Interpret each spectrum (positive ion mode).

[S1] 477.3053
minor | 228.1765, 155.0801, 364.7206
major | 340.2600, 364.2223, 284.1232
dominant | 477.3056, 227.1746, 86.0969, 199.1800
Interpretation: Fragments with one fitting formula: 86.0969 C5H12N+. RT = 198 s

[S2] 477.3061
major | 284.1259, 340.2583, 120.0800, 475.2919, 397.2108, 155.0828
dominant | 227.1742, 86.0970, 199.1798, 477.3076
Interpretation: Fragments with one fitting formula: 120.0800 C8H10N+, 86.0970 C5H12N+. RT = 199 s

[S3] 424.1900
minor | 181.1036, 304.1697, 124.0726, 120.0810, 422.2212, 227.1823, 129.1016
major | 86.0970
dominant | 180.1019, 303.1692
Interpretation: Fragments with one fitting formula: 120.0810 C8H10N+, 86.0970 C5H12N+. RT = 199 s

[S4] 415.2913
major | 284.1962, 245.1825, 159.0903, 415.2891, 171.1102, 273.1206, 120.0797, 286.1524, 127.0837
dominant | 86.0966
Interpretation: Ion formula probably C20H39N4O5+. A better scan would help confirm this. Confidence 0.71. RT = 199 s.
Peaks: m/z 86.0966 C5H12N+; m/z 120.0797 C8H10N+; m/z 159.0903 C10H11N2+; m/z 273.1206 C10H17N4O5+ (loss of C10H22); m/z 284.1962 C14H26N3O3+ (loss of C6H13NO2); m/z 286.1524 C13H22N2O5+•; m/z 415.2891 precursor

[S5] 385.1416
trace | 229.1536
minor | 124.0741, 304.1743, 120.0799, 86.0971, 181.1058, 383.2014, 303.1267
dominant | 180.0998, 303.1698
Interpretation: Fragments with one fitting formula: 120.0799 C8H10N+, 86.0971 C5H12N+. Candidate ion formulas, none certain: C17H25N2O6S+ (66% of fragment height). RT = 200 s

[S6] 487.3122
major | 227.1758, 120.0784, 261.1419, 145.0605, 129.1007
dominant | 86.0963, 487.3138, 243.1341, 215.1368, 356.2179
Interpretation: Ion formula probably C23H43N4O7+. A better scan would help confirm this. Confidence 0.80. RT = 200 s.
Peaks: m/z 86.0963 C5H12N+; m/z 129.1007 C6H13N2O+; m/z 145.0605 C5H9N2O3+; m/z 215.1368 C10H19N2O3+; m/z 227.1758 C12H23N2O2+; m/z 243.1341 C11H19N2O4+; m/z 261.1419 C11H21N2O5+; m/z 356.2179 C17H30N3O5+ (loss of C6H13NO2); m/z 487.3138 precursor

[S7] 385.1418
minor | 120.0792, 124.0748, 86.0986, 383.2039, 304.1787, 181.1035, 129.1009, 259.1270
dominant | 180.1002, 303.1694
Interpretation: Candidate ion formulas, none certain: C17H25N2O6S+ (71% of fragment height). RT = 201 s

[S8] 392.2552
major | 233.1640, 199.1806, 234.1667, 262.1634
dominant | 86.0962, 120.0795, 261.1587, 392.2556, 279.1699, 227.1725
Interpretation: C21H34N3O4+; most likely C21H33N3O4 as [M+H]+. No structure assigned. A better scan would help confirm this. Confidence 0.73. RT = 204 s.
Ranked candidates for C21H33N3O4 [M+H]+: Phe-Leu-Leu, CC(C)CC(NC(=O)C(CC(C)C)NC(=O)C(N)Cc1ccccc1)C(=O)O: 10%; Phe-Ile-Leu, CCC(C)C(NC(=O)C(N)Cc1ccccc1)C(=O)NC(CC(C)C)C(=O)O: 8%; Leu-Phe-Leu, CC(C)CC(N)C(=O)NC(Cc1ccccc1)C(=O)NC(CC(C)C)C(=O)O: 7%; Leu-Phe-Ile, CCC(C)C(NC(=O)C(Cc1ccccc1)NC(=O)C(N)CC(C)C)C(=O)O: 3%; Phe-Leu-Ile, CCC(C)C(NC(=O)C(CC(C)C)NC(=O)C(N)Cc1ccccc1)C(=O)O: 3%; none of these: 69%
Peaks: m/z 86.0962 C5H12N+; m/z 120.0795 C8H10N+; m/z 199.1806 C11H23N2O+ (loss of C10H11NO3); m/z 233.1640 C14H21N2O+ (loss of C7H13NO3); m/z 261.1587 C15H21N2O2+ (loss of C6H13NO2); m/z 279.1699 C15H23N2O3+ (loss of C6H11NO); m/z 392.2556 precursor

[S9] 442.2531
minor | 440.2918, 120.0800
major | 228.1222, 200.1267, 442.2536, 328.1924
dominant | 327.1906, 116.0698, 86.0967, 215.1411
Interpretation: Tentatively COC(=O)CCC(=O)NC(CC(C)C)C(=O)NC(C(=O)N1CCCC1C(=O)O)C(C)C or a related isomer (C21H35N3O7, [M+H]+). Likely class: Carboxylic acids and derivatives. Confidence 0.51. RT = 204 s.
Ranked candidates for C21H35N3O7 [M+H]+: COC(=O)CCC(=O)NC(CC(C)C)C(=O)NC(C(=O)N1CCCC1C(=O)O)C(C)C: 11%; CC(C)CC(NC(=O)CCCC(=O)O)C(=O)NC(C(=O)N1CCCC1C(=O)O)C(C)C (in silico): 3%; none of these: 86%
Peaks: m/z 86.0967 C5H12N+; m/z 116.0698 C5H10NO2+; m/z 120.0800 C8H10N+; m/z 200.1267 C10H18NO3+; m/z 228.1222 C11H18NO4+; m/z 327.1906 C16H27N2O5+ (loss of C5H9NO2); m/z 442.2536 precursor

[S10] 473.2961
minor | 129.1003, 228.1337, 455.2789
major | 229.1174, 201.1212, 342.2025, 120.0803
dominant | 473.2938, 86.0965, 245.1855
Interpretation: Ion formula probably C22H41N4O7+. Confidence 0.65. RT = 205 s.
Peaks: m/z 86.0965 C5H12N+; m/z 120.0803 C8H10N+; m/z 228.1337 C10H18N3O3+; m/z 229.1174 C10H17N2O4+; m/z 245.1855 C12H25N2O3+; m/z 342.2025 C16H28N3O5+ (loss of C6H13NO2); m/z 473.2938 precursor

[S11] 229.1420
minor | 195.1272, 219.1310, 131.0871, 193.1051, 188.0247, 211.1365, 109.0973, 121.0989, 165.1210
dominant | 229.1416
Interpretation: Ion formula C12H21O4+; adduct and structure open. A better scan would help confirm this. RT = 206 s

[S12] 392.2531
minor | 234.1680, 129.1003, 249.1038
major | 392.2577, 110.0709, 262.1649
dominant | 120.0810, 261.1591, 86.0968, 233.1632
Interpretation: Tentatively Phe-Leu-Leu, CC(C)CC(NC(=O)C(CC(C)C)NC(=O)C(N)Cc1ccccc1)C(=O)O or a related isomer (C21H33N3O4, [M+H]+). Likely class: Polypeptides. Confidence 0.52. RT = 209 s.
Ranked candidates for C21H33N3O4 [M+H]+: Phe-Leu-Leu, CC(C)CC(NC(=O)C(CC(C)C)NC(=O)C(N)Cc1ccccc1)C(=O)O: 8%; Phe-Ile-Leu, CCC(C)C(NC(=O)C(N)Cc1ccccc1)C(=O)NC(CC(C)C)C(=O)O: 3%; none of these: 89%
Peaks: m/z 86.0968 C5H12N+; m/z 110.0709 C5H8N3+; m/z 120.0810 C8H10N+; m/z 233.1632 C14H21N2O+ (loss of C7H13NO3); m/z 261.1591 C15H21N2O2+ (loss of C6H13NO2); m/z 392.2577 precursor

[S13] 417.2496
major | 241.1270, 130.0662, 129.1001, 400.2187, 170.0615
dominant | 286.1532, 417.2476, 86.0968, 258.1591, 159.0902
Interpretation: Ion formula probably C22H33N4O4+. Confidence 0.66. RT = 210 s.
Ranked candidates for C22H32N4O4 [M+H]+: CC(C)CC(NC(=O)C(NC(=O)C(N)Cc1c[nH]c2ccccc12)C(C)C)C(=O)O: 14%; CCC(C)C(NC(=O)C(Cc1c[nH]c2ccccc12)NC(=O)C(N)C(C)C)C(=O)O: 9%; CCC(C)C(NC(=O)C(NC(=O)C(N)Cc1c[nH]c2ccccc12)C(C)C)C(=O)O: 8%; CC(C)CC(NC(=O)C(Cc1c[nH]c2ccccc12)NC(=O)C(N)C(C)C)C(=O)O: 6%; none of these: 63%
Peaks: m/z 86.0968 C5H12N+; m/z 159.0902 C10H11N2+; m/z 241.1270 C10H17N4O3+ (loss of C12H16O); m/z 258.1591 C15H20N3O+ (loss of C7H13NO3); m/z 286.1532 C16H20N3O2+ (loss of C6H13NO2); m/z 417.2476 precursor

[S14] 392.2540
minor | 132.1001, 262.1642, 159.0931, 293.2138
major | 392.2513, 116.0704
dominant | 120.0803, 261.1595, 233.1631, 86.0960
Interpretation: C21H34N3O4+; most likely C21H33N3O4 as [M+H]+. No structure assigned. Confidence 0.80. RT = 210 s.
Ranked candidates for C21H33N3O4 [M+H]+: Phe-Leu-Leu, CC(C)CC(NC(=O)C(CC(C)C)NC(=O)C(N)Cc1ccccc1)C(=O)O: 14%; Phe-Ile-Leu, CCC(C)C(NC(=O)C(N)Cc1ccccc1)C(=O)NC(CC(C)C)C(=O)O: 11%; Leu-Phe-Leu, CC(C)CC(N)C(=O)NC(Cc1ccccc1)C(=O)NC(CC(C)C)C(=O)O: 9%; Leu-Phe-Ile, CCC(C)C(NC(=O)C(Cc1ccccc1)NC(=O)C(N)CC(C)C)C(=O)O: 5%; Phe-Leu-Ile, CCC(C)C(NC(=O)C(CC(C)C)NC(=O)C(N)Cc1ccccc1)C(=O)O: 4%; none of these: 57%
Peaks: m/z 86.0960 C5H12N+; m/z 116.0704 C5H10NO2+; m/z 120.0803 C8H10N+; m/z 233.1631 C14H21N2O+ (loss of C7H13NO3); m/z 261.1595 C15H21N2O2+ (loss of C6H13NO2); m/z 392.2513 precursor

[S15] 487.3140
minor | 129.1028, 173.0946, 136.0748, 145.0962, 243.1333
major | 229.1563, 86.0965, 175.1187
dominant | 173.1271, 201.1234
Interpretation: Ion formula probably C23H43N4O7+. This spectrum alone may not be enough to confirm it. Confidence 0.63. RT = 212 s.
Peaks: m/z 86.0965 C5H12N+; m/z 129.1028 C6H13N2O+; m/z 136.0748 C8H10NO+; m/z 145.0962 C6H13N2O2+; m/z 173.1271 C8H17N2O2+; m/z 175.1187 C6H15N4O2+; m/z 201.1234 C9H17N2O3+; m/z 229.1563 C14H19N3+•; m/z 243.1333 C11H19N2O4+

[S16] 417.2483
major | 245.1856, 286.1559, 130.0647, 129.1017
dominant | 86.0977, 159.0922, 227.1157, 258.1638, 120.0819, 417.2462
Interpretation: Ion formula probably C22H33N4O4+. Confidence 0.80. RT = 214 s.
Ranked candidates for C22H32N4O4 [M+H]+: CC(C)CC(NC(=O)C(NC(=O)C(N)Cc1c[nH]c2ccccc12)C(C)C)C(=O)O: 19%; CCC(C)C(NC(=O)C(NC(=O)C(N)Cc1c[nH]c2ccccc12)C(C)C)C(=O)O: 13%; CCC(C)C(NC(=O)C(Cc1c[nH]c2ccccc12)NC(=O)C(N)C(C)C)C(=O)O: 9%; CCCC(NC(=O)C(N)Cc1c[nH]c2ccccc12)C(=O)NC(C(=O)O)C(C)CC (in silico): 3%; none of these: 56%
Peaks: m/z 129.1017 C6H13N2O+; m/z 130.0647 C9H8N+; m/z 159.0922 C10H11N2+; m/z 227.1157 C14H15N2O+ (loss of C8H18N2O3); m/z 245.1856 C12H25N2O3+ (loss of C10H8N2O); m/z 417.2462 precursor

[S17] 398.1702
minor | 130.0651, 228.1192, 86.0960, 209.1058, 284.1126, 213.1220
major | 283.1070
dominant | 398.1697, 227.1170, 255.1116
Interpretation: C21H24N3O5+; most likely C21H23N3O5 as [M+H]+. No structure assigned. Confidence 0.83. RT = 214 s.
Ranked candidates for C21H23N3O5 [M+H]+: O=C(Cc1c[nH]c2ccccc12)C(=O)N1CCCC1C(=O)N1CCCC1C(=O)O (in silico): 21%; none of these: 79%
Peaks: m/z 86.0960 C5H12N+; m/z 130.0651 C9H8N+; m/z 209.1058 C14H13N2+ (loss of C7H11NO5); m/z 213.1220 C10H17N2O3+ (loss of C11H7NO2); m/z 227.1170 C14H15N2O+ (loss of C7H9NO4); m/z 255.1116 C15H15N2O2+ (loss of C6H9NO3); m/z 283.1070 C16H15N2O3+ (loss of C5H9NO2); m/z 398.1697 precursor

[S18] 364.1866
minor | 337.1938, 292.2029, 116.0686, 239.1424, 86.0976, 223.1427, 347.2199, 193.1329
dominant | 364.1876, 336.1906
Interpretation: Ion formula probably C18H26N3O5+. A better scan would help confirm this. Confidence 0.85. RT = 215 s.
Peaks: m/z 193.1329 C11H17N2O+ (loss of C7H9NO4); m/z 223.1427 C12H19N2O2+ (loss of C6H7NO3); m/z 239.1424 C17H19O+ (loss of CH7N3O4); m/z 292.2029 C16H26N3O2+ (loss of C2O3); m/z 336.1906 C17H26N3O4+ (loss of CO); m/z 364.1876 precursor

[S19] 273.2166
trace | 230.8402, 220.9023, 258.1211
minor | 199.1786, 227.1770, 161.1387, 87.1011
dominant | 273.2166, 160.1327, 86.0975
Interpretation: C14H29N2O3+; most likely C14H28N2O3 as [M+H]+. No structure assigned. A better scan would help confirm this. Confidence 0.85. RT = 217 s.
Peaks: m/z 160.1327 C8H18NO2+ (loss of C6H11NO); m/z 199.1786 C11H23N2O+ (loss of C3H6O2); m/z 273.2166 precursor

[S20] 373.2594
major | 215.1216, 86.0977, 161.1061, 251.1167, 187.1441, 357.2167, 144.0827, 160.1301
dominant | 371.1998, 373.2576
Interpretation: Ion formula C21H33N4O2+; adduct and structure open. A better scan would help confirm this. Much of the strong signal is not assigned to this ion. RT = 222 s

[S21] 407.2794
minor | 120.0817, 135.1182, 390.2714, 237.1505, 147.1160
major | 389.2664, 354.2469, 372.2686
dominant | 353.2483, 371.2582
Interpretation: Neutral losses: 2 H2O to 371.2582, 3 H2O to 353.2483. Fragments with one fitting formula: 147.1160 C11H15+. RT = 225 s

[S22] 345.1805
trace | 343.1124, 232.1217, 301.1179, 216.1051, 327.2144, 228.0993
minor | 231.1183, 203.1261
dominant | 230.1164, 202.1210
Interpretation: C19H25N2O4+; most likely C19H24N2O4 as [M+H]+. No structure assigned. Confidence 0.71. RT = 236 s.
Ranked candidates for C19H24N2O4 [M+H]+: CC(C)C(NC(=O)C=Cc1ccccc1)C(=O)N1CCCC1C(=O)O: 16%; O=C(O)C1CCCN1C(=O)C1CCCN1C(=O)CCc1ccccc1 (in silico): 7%; none of these: 77%
Peaks: m/z 202.1210 C13H16NO+ (loss of C6H9NO3); m/z 230.1164 C14H16NO2+ (loss of C5H9NO2); m/z 301.1179 C16H17N2O4+ (loss of C3H8)

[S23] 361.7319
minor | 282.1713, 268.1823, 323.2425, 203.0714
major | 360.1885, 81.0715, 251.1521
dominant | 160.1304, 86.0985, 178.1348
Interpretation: No annotation. RT = 236 s

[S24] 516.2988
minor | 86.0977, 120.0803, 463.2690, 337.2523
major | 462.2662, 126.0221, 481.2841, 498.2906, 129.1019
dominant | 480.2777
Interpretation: Tentatively taurohyocholic acid, CC(CCC(=O)NCCS(=O)(=O)O)C1CCC2C3C(O)C(O)C4CC(O)CCC4(C)C3CCC12C (C26H45NO7S, [M+H]+). Likely class: Steroids and steroid derivatives. Confidence 0.52. RT = 241 s.
Ranked candidates for C26H45NO7S [M+H]+: taurohyocholic acid, CC(CCC(=O)NCCS(=O)(=O)O)C1CCC2C3C(O)C(O)C4CC(O)CCC4(C)C3CCC12C: 52%; CC(CCC(=O)NCCS(=O)(=O)O)C1CCC2C3CC(O)C4CC(O)CCC4(C)C3CC(O)C12C: 7%; CC(CCC(=O)NCCS(=O)(=O)O)C1CCC2C3(O)CCC4CC(O)CCC4(C)C3CC(O)C12C: 5%; none of these: 36%
Peaks: m/z 120.0803 C8H10N+; m/z 126.0221 C2H8NO3S+; m/z 337.2523 C24H33O+ (loss of C2H13NO6S); m/z 462.2662 C26H40NO4S+ (loss of 3 H2O); m/z 480.2777 C26H42NO5S+ (loss of 2 H2O); m/z 481.2841 C26H43NO5S+•; m/z 498.2906 C26H44NO6S+ (loss of H2O)

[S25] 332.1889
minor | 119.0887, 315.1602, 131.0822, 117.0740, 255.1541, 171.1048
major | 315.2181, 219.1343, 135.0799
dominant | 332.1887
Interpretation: Ion formula probably C16H30NO4S+. A better scan would help confirm this. RT = 242 s

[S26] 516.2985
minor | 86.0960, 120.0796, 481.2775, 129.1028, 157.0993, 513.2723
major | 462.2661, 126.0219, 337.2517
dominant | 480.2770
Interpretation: [M+H]+ of C26H45NO7S; probably taurohyocholic acid, CC(CCC(=O)NCCS(=O)(=O)O)C1CCC2C3C(O)C(O)C4CC(O)CCC4(C)C3CCC12C or a near isomer. Likely class: Steroids and steroid derivatives. Confidence 0.73. RT = 243 s.
Ranked candidates for C26H45NO7S [M+H]+: taurohyocholic acid, CC(CCC(=O)NCCS(=O)(=O)O)C1CCC2C3C(O)C(O)C4CC(O)CCC4(C)C3CCC12C: 32%; CC(CCC(=O)NCCS(=O)(=O)O)C1CCC2C3(O)CCC4CC(O)CCC4(C)C3CC(O)C12C: 10%; CC(CCC(=O)NCCS(=O)(=O)O)C1CCC2C3C(O)CC4CC(O)CCC4(C)C3(O)CCC12C: 4%; CC(CCC(=O)NCCS(=O)(=O)O)C1CCC2(O)C3C(O)CC4CC(O)CCC4(C)C3CCC12C: 4%; none of these: 50%
Peaks: m/z 86.0960 C5H12N+; m/z 120.0796 C8H10N+; m/z 126.0219 C2H8NO3S+; m/z 337.2517 C24H33O+ (loss of C2H13NO6S); m/z 462.2661 C26H40NO4S+ (loss of 3 H2O); m/z 480.2770 C26H42NO5S+ (loss of 2 H2O)

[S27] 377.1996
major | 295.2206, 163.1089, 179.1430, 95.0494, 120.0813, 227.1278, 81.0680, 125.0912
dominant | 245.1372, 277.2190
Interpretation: Fragments with one fitting formula: 120.0813 C8H10N+, 95.0494 C6H7O+. RT = 244 s

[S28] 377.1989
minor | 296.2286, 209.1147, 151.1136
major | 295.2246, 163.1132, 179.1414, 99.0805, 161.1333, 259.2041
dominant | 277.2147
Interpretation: Unknown. RT = 250 s

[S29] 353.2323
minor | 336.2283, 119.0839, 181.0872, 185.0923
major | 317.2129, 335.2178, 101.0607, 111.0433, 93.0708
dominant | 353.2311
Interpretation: Ion formula C20H33O5+; adduct and structure open. A better scan would help confirm this. RT = 250 s

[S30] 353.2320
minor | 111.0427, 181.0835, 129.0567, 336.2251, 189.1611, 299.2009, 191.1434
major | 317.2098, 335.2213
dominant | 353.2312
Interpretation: C20H33O5+; most likely C20H32O5 as [M+H]+. No structure assigned. Confidence 0.73. RT = 251 s.
Ranked candidates: PGI2, CCCCCC(O)C=CC1C(O)CC2OC(=CCCCC(=O)O)CC21 as [M+H]+: 17%; 6-keto-PGF1a, CCCCCC(O)C=CC1C(O)CC(O)C1CC(=O)CCCCC(=O)O as [M+H-H2O]+: 10%; none of these: 73%
Peaks: m/z 111.0427 C6H7O2+; m/z 191.1434 C13H19O+ (loss of C7H14O4); m/z 299.2009 C20H27O2+ (loss of 3 H2O); m/z 317.2098 C20H29O3+ (loss of 2 H2O); m/z 335.2213 C20H31O4+ (loss of H2O); m/z 353.2312 precursor

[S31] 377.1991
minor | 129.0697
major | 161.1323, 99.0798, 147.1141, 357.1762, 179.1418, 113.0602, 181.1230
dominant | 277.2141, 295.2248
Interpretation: Fragments with one fitting formula: 161.1323 C12H17+, 129.0697 C10H9+, 113.0602 C6H9O2+. RT = 252 s

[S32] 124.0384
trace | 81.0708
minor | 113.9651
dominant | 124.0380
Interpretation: Ion formula C6H6NO2+; adduct and structure open. A better scan would help confirm this. RT = 255 s

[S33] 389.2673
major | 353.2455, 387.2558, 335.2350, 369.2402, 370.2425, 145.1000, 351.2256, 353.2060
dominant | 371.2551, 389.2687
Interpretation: Ion formula C24H37O4+; adduct and structure open. RT = 255 s

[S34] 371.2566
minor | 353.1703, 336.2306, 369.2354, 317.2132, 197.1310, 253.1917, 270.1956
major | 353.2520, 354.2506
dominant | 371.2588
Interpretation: Ion formula C24H35O3+; adduct and structure open. A better scan would help confirm this. RT = 257 s

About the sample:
Sample origin: Mus musculus
MS platform: maXis
Genotype: wild type
Material: feces
Extract: ethanol-water (9:1)
Health: NASH, obesity, HCC
Time: 11 months
Method: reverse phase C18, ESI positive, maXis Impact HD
Antibiotics: none
Treatment: high-fat diet
Strain: C57Bl/6
Data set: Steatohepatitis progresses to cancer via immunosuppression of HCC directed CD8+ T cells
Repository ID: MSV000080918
